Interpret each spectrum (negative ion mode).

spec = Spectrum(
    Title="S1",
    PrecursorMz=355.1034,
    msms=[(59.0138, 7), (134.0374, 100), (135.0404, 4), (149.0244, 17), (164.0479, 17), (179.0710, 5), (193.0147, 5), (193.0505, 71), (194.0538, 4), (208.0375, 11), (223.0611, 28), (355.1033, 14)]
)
[M-H]- of C16H20O9; probably Feruloyl Hexoside, COc1cc(C=CC(=O)OC2OC(CO)C(O)C(O)C2O)ccc1O or a near isomer. Likely class: Cinnamic acids and derivatives. Estimated probability 0.87. Energy setting: 27.5.
Chance of each structure for C16H20O9 [M-H]-: Feruloyl Hexoside, COc1cc(C=CC(=O)OC2OC(CO)C(O)C(O)C2O)ccc1O, p=0.38; other, p=0.62
Peak assignments: 59.0138: C2H3O2-; 134.0374: C8H6O2-•; 149.0244: C8H5O3-; 164.0479: C9H8O3-•; 179.0710: C10H11O3-; 193.0147: C9H5O5-; 193.0505: C10H9O4-; 208.0375: C10H8O5-•; 223.0611: C11H11O5-; 355.1033: C16H19O9- precursor

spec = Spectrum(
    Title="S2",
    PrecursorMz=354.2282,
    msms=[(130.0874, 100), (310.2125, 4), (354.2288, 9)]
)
Ion formula probably C19H32NO5-. Estimated probability 0.74. Energy setting: 27.5.
Peak assignments: 130.0874: C6H12NO2-; 354.2288: C19H32NO5- precursor

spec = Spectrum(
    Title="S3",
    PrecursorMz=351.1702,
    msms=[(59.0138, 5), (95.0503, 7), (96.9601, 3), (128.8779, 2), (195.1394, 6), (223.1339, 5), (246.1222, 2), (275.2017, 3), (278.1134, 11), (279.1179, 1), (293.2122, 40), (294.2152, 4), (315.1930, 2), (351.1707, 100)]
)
Fragments with one fitting formula: 95.0503 C6H7O-, 59.0138 C2H3O2-. Energy setting: 27.5.

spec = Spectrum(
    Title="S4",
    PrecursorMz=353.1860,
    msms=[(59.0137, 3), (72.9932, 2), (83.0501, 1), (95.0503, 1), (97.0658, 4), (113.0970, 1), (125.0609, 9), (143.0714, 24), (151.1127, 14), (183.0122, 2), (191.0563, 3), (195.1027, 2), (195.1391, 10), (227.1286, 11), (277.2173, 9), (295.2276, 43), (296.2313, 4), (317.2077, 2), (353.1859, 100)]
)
Fragments with one fitting formula: 143.0714 C7H11O3-, 125.0609 C7H9O2-, 97.0658 C6H9O-, 59.0137 C2H3O2-. Energy setting: 27.5.

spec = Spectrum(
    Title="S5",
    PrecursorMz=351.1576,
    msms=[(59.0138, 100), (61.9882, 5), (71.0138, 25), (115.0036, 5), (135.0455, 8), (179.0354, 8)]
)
Fragments with one fitting formula: 71.0138 C3H3O2-, 59.0138 C2H3O2-. Energy setting: 27.5.

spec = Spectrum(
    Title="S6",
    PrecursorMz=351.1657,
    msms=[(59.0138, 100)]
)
Fragments with one fitting formula: 59.0138 C2H3O2-. Candidate ion formulas, none certain: C15H27O9- 0.88. Energy setting: 27.5.

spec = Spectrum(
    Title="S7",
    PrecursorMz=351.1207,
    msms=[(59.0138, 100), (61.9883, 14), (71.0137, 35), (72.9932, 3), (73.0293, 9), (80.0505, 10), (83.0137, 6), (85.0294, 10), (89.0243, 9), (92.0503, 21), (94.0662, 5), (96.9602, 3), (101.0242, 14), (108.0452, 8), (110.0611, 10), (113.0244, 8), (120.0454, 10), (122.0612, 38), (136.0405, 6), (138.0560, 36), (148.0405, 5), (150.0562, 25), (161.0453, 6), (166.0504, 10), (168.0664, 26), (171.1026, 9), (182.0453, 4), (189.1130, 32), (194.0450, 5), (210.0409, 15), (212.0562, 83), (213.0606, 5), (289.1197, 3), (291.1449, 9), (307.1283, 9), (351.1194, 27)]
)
Fragments with one fitting formula: 150.0562 C8H8NO2-, 138.0560 C7H8NO2-, 136.0405 C7H6NO2-, 122.0612 C7H8NO-, 120.0454 C7H6NO-, 113.0244 C5H5O3-, 110.0611 C6H8NO-, 101.0242 C4H5O3-, 94.0662 C6H8N-, 92.0503 C6H6N-, 89.0243 C3H5O3-, 85.0294 C4H5O2-, 83.0137 C4H3O2-, 80.0505 C5H6N-, 73.0293 C3H5O2-, 71.0137 C3H3O2-, 59.0138 C2H3O2-. Energy setting: 27.5.

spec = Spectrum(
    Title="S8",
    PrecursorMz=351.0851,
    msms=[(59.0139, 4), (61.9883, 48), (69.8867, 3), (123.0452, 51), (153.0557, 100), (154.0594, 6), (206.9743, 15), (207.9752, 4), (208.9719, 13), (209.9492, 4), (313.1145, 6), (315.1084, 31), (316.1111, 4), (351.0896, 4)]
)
Precursor loses HCl to 315.1084. Fragments with one fitting formula: 153.0557 C8H9O3-, 123.0452 C7H7O2-. Energy setting: 27.5.

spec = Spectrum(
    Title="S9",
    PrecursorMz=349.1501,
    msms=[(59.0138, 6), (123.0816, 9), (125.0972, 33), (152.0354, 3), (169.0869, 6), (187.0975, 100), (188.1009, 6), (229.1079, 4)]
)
[M-H]- of C15H26O9; a weak lead is AzAG, O=C(O)CCCCCCCC(=O)OC1OC(CO)C(O)C(O)C1O or something close to it. Likely class: Fatty Acyls. Estimated probability 0.64. Energy setting: 27.5.
Chance of each structure for C15H26O9 [M-H]-: AzAG, O=C(O)CCCCCCCC(=O)OC1OC(CO)C(O)C(O)C1O, p=0.64; other, p=0.36
Peak assignments: 59.0138: C2H3O2-; 123.0816: C8H11O-; 125.0972: C8H13O-; 169.0869: C9H13O3-; 187.0975: C9H15O4-; 229.1079: C11H17O5-

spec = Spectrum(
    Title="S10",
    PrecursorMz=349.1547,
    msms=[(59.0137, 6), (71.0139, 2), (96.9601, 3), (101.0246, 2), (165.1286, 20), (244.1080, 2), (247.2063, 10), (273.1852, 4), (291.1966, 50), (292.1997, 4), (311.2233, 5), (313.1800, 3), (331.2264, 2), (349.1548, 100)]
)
Fragments with one fitting formula: 165.1286 C11H17O-, 59.0137 C2H3O2-. Energy setting: 27.5.

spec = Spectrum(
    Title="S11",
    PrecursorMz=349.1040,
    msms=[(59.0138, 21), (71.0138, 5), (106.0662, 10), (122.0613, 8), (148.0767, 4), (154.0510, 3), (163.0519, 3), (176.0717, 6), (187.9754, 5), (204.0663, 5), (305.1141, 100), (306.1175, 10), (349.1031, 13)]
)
C16H17N2O7-; most likely C16H18N2O7 as [M-H]-. No structure assigned. Energy setting: 27.5.

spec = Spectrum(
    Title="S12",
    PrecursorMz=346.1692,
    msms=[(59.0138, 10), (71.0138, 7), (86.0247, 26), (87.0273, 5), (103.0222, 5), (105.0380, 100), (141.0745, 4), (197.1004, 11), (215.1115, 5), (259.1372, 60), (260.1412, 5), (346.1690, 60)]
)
Fragments with one fitting formula: 86.0247 C3H4NO2-, 71.0138 C3H3O2-, 59.0138 C2H3O2-. Energy setting: 27.5.

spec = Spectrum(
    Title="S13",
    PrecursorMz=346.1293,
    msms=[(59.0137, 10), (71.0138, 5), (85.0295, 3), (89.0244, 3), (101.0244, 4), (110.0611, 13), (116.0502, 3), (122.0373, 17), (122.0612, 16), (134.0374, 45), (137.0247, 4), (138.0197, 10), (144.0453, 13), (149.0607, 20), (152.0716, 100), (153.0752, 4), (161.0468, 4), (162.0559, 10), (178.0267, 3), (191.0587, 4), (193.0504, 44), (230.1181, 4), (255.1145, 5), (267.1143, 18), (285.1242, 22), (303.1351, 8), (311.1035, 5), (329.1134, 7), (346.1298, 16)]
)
Ion formula probably C18H20NO6-. Estimated probability 0.86. Energy setting: 27.5.
Peak assignments: 59.0137: C2H3O2-; 71.0138: C3H3O2-; 110.0611: C6H8NO-; 122.0373: C7H6O2-•; 122.0612: C7H8NO-; 134.0374: C8H6O2-•; 138.0197: C6H4NO3-; 144.0453: C9H6NO-; 149.0607: C9H9O2-; 152.0716: C8H10NO2-; 161.0468: C6H9O5-; 162.0559: C9H8NO2-; 193.0504: C10H9O4-; 346.1298: C18H20NO6- precursor

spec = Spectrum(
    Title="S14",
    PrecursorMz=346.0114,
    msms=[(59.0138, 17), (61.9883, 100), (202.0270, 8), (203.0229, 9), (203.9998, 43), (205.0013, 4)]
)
Fragments with one fitting formula: 59.0138 C2H3O2-. Energy setting: 27.5.

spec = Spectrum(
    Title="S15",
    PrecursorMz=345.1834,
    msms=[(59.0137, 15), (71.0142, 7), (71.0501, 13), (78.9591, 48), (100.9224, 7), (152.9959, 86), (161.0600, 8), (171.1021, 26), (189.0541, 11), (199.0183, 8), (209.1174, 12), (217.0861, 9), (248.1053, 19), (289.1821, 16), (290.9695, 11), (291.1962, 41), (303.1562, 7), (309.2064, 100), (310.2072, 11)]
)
Fragments with one fitting formula: 71.0501 C4H7O-, 71.0142 C3H3O2-, 59.0137 C2H3O2-. Energy setting: 27.5.

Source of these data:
Species named by the depositors: Boehmeria nivea
Instrument: Q Exactive
Data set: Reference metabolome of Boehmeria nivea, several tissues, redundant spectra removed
